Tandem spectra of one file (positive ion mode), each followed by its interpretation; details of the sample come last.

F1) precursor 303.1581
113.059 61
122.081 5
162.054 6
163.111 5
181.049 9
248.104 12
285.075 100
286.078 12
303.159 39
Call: Best ion formula, uncertain: C18H23O4+. Elutes at 336 s.

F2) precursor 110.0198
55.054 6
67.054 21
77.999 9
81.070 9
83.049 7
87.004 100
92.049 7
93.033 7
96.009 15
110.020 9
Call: No confident match or formula. Elutes at 330 s.

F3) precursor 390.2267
57.070 12 C4H9+
71.085 15 C5H11+
81.070 5 C6H9+
95.085 6 C7H11+
107.085 5 C8H11+
109.101 5 C8H13+
123.044 38 C7H7O2+
131.085 5 C10H11+
137.059 7 C8H9O2+
145.101 6 C11H13+
149.023 100 C8H5O3+
163.074 6 C10H11O2+
165.090 19 C10H13O2+
167.034 12 C8H7O4+
167.106 6 C10H15O2+
177.088 17
207.098 9
287.200 11 C19H27O2+ (C3H5NO3 lost)
305.210 8 C19H29O3+ (C3H3NO2 lost)
345.168 12 C20H25O5+ (C2H7N lost)
349.173 7
367.178 4
Call: C22H32NO5+; most likely C22H28O5 as [M+NH4]+. No structure assigned. Elutes at 331 s.

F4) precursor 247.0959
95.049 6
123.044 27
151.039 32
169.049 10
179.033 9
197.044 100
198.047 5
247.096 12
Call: C14H15O4+; most likely C14H14O4 as [M+H]+. No structure assigned. Much of the strong signal is not assigned to this ion. Elutes at 334 s.

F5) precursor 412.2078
69.070 3 C5H9+
95.049 8 C6H7O+
95.085 3 C7H11+
109.101 3 C8H13+
119.085 3 C9H11+
143.085 4 C11H11+
157.101 3 C12H13+
170.117 5 C9H16NO2+
182.078 18 C7H13NNaO3+
182.117 23 C10H16NO2+
196.096 3 C10H14NO3+
213.163 6 C16H21+ (C6H10NNaO5 lost)
214.107 37 C10H16NO4+ (C12H15NaO lost)
217.195 3 C16H25+ (C6H6NNaO5 lost)
225.163 4 C17H21+ (C5H10NNaO5 lost)
231.174 4 C16H23O+ (C6H8NNaO4 lost)
251.179 4 C19H23+ (C3H8NNaO5 lost)
253.194 4 C19H25+ (C3H6NNaO5 lost)
269.189 5 C19H25O+ (C3H6NNaO4 lost)
384.289 3
394.274 9
412.208 100 precursor
Call: C22H31NNaO5+; most likely C22H31NO5 as [M+Na]+. No structure assigned. This scan alone may not settle the call. Elutes at 334 s.

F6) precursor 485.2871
67.054 12 C5H7+
85.065 12 C5H9O+
95.049 30 C6H7O+
97.065 23 C6H9O+
107.085 10 C8H11+
111.080 11 C7H11O+
113.059 43 C6H9O2+
145.101 9 C11H13+
161.096 18 C11H13O+
173.095 11 C12H13O+
183.116 9 C14H15+
191.106 25 C12H15O2+
223.147 20 C17H19+
251.179 11 C19H23+
265.158 22 C19H21O+
283.168 61 C19H23O2+
285.184 22 C19H25O2+
311.200 27 C21H27O2+ (C8H14O4 lost)
389.246 10 C27H33O2+ (C2H8O4 lost)
407.256 22 C27H35O3+ (C2H6O3 lost)
467.278 22 C29H39O5+ (H2O lost)
485.287 100 precursor
Call: Best ion formula, uncertain: C29H41O6+. Elutes at 325 s.

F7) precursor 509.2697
123.044 30 C7H7O2+
163.072 100 C8H12NaO2+
165.090 26 C10H13O2+
177.088 57 C9H14NaO2+
207.098 17 C10H16NaO3+
209.115 5 C10H18NaO3+
239.124 8 C11H20NaO4+
253.140 5 C12H22NaO4+
285.109 7
403.208 8 C21H32NaO6+ (C4H10O3 lost)
433.218 27 C22H34NaO7+ (C3H8O2 lost)
Call: Best ion formula, uncertain: C25H42NaO9+. This scan alone may not settle the call. Elutes at 340 s.

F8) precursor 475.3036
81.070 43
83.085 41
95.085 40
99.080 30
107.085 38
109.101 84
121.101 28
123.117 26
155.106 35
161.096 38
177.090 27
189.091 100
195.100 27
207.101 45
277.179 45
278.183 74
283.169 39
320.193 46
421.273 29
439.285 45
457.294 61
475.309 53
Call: Precursor loses H2O to 457.294, 3 H2O to 421.273. Low-mass fragments fit 155.106 C9H15O2+, 123.117 C9H15+, 121.101 C9H13+, 109.101 C8H13+, 107.085 C8H11+, 99.080 C6H11O+, 95.085 C7H11+, 83.085 C6H11+, 81.070 C6H9+. Elutes at 335 s.

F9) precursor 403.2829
81.070 73 C6H9+
93.070 55 C7H9+
95.085 100 C7H11+
105.070 35 C8H9+
107.085 71 C8H11+
109.101 58 C8H13+
119.085 46 C9H11+
121.101 72 C9H13+
123.116 27 C9H15+
133.101 37 C10H13+
135.116 52 C10H15+
145.101 31 C11H13+
147.116 46 C11H15+
149.132 36 C11H17+
159.116 36 C12H15+
161.132 33 C12H17+
173.132 26 C13H17+
201.163 29 C15H21+
215.179 25 C16H23+ (C9H16O4 lost)
367.262 50 C25H35O2+ (2 H2O lost)
385.273 49 C25H37O3+ (H2O lost)
403.287 41 precursor
Call: Tentatively terpestacin, CC1=CCC2(C)C(=O)C(O)=C(C(C)CO)C2CC=C(C)C(O)CCC(C)=CCC1 (C25H38O4, [M+H]+). Elutes at 335 s.
Possible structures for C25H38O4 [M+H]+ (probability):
  terpestacin, CC1=CCC2(C)C(=O)C(O)=C(C(C)CO)C2CC=C(C)C(O)CCC(C)=CCC1, p=0.51
  other, p=0.49

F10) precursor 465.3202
85.065 13 C5H9O+
95.049 9 C6H7O+
95.085 9 C7H11+
113.059 10 C6H9O2+
123.044 33 C7H7O2+
145.101 12 C11H13+
147.117 9 C11H15+
161.132 9 C12H17+
163.072 100
165.090 37 C10H13O2+
173.132 13 C13H17+
177.088 33
207.099 13
251.178 12 C19H23+
269.189 19
275.200 9 C18H27O2+ (C9H18O4 lost)
287.200 79 C19H27O2+ (C8H18O4 lost)
305.210 77 C19H29O3+ (C8H16O3 lost)
306.215 9
425.264 11
447.309 32 C27H43O5+ (H2O lost)
465.316 13 precursor
Call: C27H45O6+; most likely C27H44O6 as [M+H]+. No structure assigned. Class: Steroids and steroid derivatives. This scan alone may not settle the call. Elutes at 338 s.

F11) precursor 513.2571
67.054 34 C5H7+
81.070 22 C6H9+
91.054 35 C7H7+
95.049 100 C6H7O+
95.085 19 C7H11+
97.065 21 C6H9O+
107.085 27 C8H11+
120.080 41 C8H10N+
131.085 20 C10H11+
133.101 18 C10H13+
159.080 46 C11H11O+
171.116 19 C13H15+
177.090 19 C11H13O2+
191.106 20 C12H15O2+
240.138 29 C16H18NO+
258.148 23 C16H20NO2+
267.174 33 C19H23O+
275.118 38 C18H15N2O+
285.184 53 C19H25O2+
387.213 25
409.272 42 C27H37O3+ (CN2O4 lost)
416.220 18 C27H30NO3+ (CH7NO4 lost)
Call: [M+NH4]+ of C28H33NO7; a weak lead is Cytochalasine, CC1CC=CC2C3OC3(C)C(C)C3C(Cc4ccccc4)NC(=O)C23OC(=O)OC=CC(C)(O)C1=O or something close to it. This scan alone may not settle the call. Elutes at 328 s.
Possible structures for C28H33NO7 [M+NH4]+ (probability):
  CC1=C(C)C2C(Cc3ccccc3)NC(=O)C23OC(=O)OC=CC(C)(O)C(=O)C(C)CC=CC3C1O, p=0.15
  Cytochalasine, CC1CC=CC2C3OC3(C)C(C)C3C(Cc4ccccc4)NC(=O)C23OC(=O)OC=CC(C)(O)C1=O, p=0.12
  other, p=0.73

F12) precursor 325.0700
62.060 7
71.085 1
81.070 2
89.059 3
95.085 3
133.086 1
163.072 3
195.122 3
281.043 4 C16H9O5+ (C2H4O lost)
282.051 3
297.075 3 C17H13O5+ (CO lost)
310.046 30 C17H10O6+•
311.049 3
325.070 100 precursor
Call: Likely Sterigmatocystin, COc1cc2c(c3oc4cccc(O)c4c(=O)c13)C1C=COC1O2 (C18H12O6, [M+H]+). Class: Benzopyrans. Elutes at 338 s.
Possible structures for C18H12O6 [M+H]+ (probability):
  Sterigmatocystin, COc1cc2c(c3oc4cccc(O)c4c(=O)c13)C1C=COC1O2, p=0.70
  4-(furan-3-yl)-3,8-dihydroxy-1-methoxyxanthen-9-one, COc1cc(O)c(-c2ccoc2)c2oc3cccc(O)c3c(=O)c12, p=0.03
  other, p=0.27

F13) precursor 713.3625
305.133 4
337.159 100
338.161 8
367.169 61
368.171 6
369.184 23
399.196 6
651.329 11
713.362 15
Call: Formula candidates: C33H58N2NaO11S+ (94% of fragment height). Elutes at 339 s.

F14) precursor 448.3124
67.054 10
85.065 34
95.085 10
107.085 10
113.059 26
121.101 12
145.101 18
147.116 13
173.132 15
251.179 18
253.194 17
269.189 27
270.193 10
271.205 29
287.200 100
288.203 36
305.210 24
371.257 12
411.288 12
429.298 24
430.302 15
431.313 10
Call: Best ion formula, uncertain: C27H43O5+. What was isolated is the M+1 isotope of that ion. Elutes at 330 s.

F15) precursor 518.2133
240.099 4 C13H15NNaO2+
365.159 8 C19H25O7+ (C9H8NNa lost)
383.169 10
428.218 10 C26H31NNaO3+ (C2H2O4 lost)
430.198 9 C25H29NNaO4+ (C3H4O3 lost)
456.213 21 C27H31NNaO4+ (CH2O3 lost)
474.224 100 C27H33NNaO5+ (CO2 lost)
475.227 15
518.214 78 precursor
Call: C28H33NNaO7+; most likely C28H33NO7 as [M+Na]+. No structure assigned. Class: Cytochalasans. Elutes at 327 s.
Possible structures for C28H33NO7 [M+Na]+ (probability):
  Cytochalasine, CC1CC=CC2C3OC3(C)C(C)C3C(Cc4ccccc4)NC(=O)C23OC(=O)OC=CC(C)(O)C1=O, p=0.30
  CC1=C2C(Cc3ccccc3)NC(=O)C23OC(=O)OC=CC(C)(O)C(=O)C(C)CC=CC3C(O)C1C, p=0.24
  other, p=0.46

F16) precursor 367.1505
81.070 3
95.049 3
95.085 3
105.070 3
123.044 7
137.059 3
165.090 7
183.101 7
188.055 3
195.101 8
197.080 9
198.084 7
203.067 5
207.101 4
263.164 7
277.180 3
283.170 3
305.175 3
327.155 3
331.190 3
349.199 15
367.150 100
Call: Low-mass fragments fit 137.059 C8H9O2+, 123.044 C7H7O2+, 105.070 C8H9+, 95.085 C7H11+, 95.049 C6H7O+, 81.070 C6H9+. Elutes at 328 s.

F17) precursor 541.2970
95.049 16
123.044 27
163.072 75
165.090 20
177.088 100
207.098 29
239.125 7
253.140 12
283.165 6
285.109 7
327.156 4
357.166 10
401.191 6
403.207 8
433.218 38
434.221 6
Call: Low-mass fragments fit 123.044 C7H7O2+, 95.049 C6H7O+. Elutes at 340 s.

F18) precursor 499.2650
67.054 4 C5H7+
85.065 2 C5H9O+
95.049 14 C6H7O+
96.052 2
97.064 1 C6H9O+
113.059 5 C6H9O2+
114.063 1
177.088 1 C9H14NaO2+
233.116 2 C14H17O3+
249.111 1 C14H17O4+
249.163 1 C19H21+
251.127 2 C14H19O4+
251.179 2 C19H23+
252.182 2
270.193 1
280.213 1
298.224 1
376.271 2
394.281 1
480.281 1
481.279 1
499.265 100 precursor
Call: Best ion formula, uncertain: C27H40NaO7+. This scan alone may not settle the call. Elutes at 340 s.

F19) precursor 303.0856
113.059 24 C6H9O2+ (C10H6O4 lost)
162.054 14
181.049 8 C9H9O4+ (C7H6O2 lost)
248.104 10
285.075 100 C16H13O5+ (H2O lost)
286.078 10
303.086 18 precursor
Call: C16H15O6+; most likely C16H14O6 as [M+H]+. No structure assigned. This scan alone may not settle the call. Elutes at 334 s.

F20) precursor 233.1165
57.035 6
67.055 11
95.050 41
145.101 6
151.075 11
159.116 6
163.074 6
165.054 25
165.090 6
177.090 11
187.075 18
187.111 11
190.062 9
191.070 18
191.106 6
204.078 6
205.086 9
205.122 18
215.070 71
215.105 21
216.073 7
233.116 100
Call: The ion is C14H17O3+. Elutes at 330 s.

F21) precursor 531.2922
67.054 5 C5H7+
95.049 14 C6H7O+
95.085 4 C7H11+
107.085 6 C8H11+
113.059 4 C6H9O2+
123.080 4 C8H11O+
131.085 21 C10H11+
132.094 7
133.101 36 C10H13+
144.080 10
191.106 4 C12H15O2+
214.158 61
215.161 5
267.173 10 C19H23O+
269.188 8 C19H25O+
285.184 100 C19H25O2+
286.187 11
409.272 18 C27H37O3+ (C3H6O5 lost)
417.096 4
513.283 7 C30H41O7+ (H2O lost)
531.298 8 precursor
Call: Best ion formula, uncertain: C30H43O8+. This scan alone may not settle the call. Elutes at 338 s.

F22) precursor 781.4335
69.033 12 C4H5O+
71.049 51 C4H7O+
85.028 100 C4H5O2+
85.065 12 C5H9O+
103.039 16 C4H7O3+
109.028 24 C6H5O2+
109.101 13 C8H13+
111.044 14 C6H7O2+
113.059 10 C6H9O2+
121.101 12 C9H13+
127.039 41 C6H7O3+
129.054 38 C6H9O3+
147.116 14 C11H15+
157.101 29 C12H13+
159.116 12 C12H15+
169.049 12 C8H9O4+
187.060 26 C8H11O5+
205.070 34 C8H13O6+
253.194 94 C19H25+
254.198 12
271.205 16 C19H27O+
763.422 12 C41H63O13+ (H2O lost)
Call: C41H65O14+; most likely C41H64O14 as [M+H]+. No structure assigned. Class: Steroids and steroid derivatives. Elutes at 339 s.

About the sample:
Organism or sample type: Alternaria
MS platform: Q Exactive
Study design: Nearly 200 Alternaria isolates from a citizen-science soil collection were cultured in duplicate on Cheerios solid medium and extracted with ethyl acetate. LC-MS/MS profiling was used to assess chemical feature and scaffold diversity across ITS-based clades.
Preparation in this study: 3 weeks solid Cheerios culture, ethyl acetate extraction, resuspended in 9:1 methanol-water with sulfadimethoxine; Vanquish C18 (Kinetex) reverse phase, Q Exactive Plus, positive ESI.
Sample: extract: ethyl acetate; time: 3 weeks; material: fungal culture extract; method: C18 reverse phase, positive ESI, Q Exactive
Dataset: Chemical and Genetic Fungal Diversity
